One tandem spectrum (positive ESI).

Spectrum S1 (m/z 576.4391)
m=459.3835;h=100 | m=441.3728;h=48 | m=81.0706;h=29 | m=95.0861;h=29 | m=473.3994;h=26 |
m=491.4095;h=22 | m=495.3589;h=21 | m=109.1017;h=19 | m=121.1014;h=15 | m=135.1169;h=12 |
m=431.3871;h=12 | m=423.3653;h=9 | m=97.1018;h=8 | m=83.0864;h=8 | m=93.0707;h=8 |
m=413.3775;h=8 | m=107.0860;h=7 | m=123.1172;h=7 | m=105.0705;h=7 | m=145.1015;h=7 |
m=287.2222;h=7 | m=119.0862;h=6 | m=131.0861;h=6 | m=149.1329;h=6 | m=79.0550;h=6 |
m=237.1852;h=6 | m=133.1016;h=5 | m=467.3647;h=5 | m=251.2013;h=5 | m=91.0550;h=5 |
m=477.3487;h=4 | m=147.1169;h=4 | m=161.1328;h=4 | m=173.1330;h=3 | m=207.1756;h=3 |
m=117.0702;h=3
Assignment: By mass alone: 149.1329 C11H17+, 135.1169 C10H15+, 131.0861 C10H11+, 123.1172 C9H15+, 121.1014 C9H13+, 119.0862 C9H11+, 109.1017 C8H13+, 107.0860 C8H11+, 105.0705 C8H9+, 97.1018 C7H13+, 95.0861 C7H11+, 93.0707 C7H9+, 81.0706 C6H9+, 79.0550 C6H7+. No confident formula. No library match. Elutes at 13.0 min.

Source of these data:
Source given for the study: environmental samples
Acquired on: Q Exactive
Preparation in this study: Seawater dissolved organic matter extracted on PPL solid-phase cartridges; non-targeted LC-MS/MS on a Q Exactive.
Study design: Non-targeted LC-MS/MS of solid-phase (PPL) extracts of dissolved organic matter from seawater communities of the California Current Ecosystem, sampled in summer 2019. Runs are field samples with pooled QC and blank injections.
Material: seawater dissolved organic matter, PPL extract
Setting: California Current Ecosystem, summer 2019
Extract: PPL solid-phase extraction
Dataset: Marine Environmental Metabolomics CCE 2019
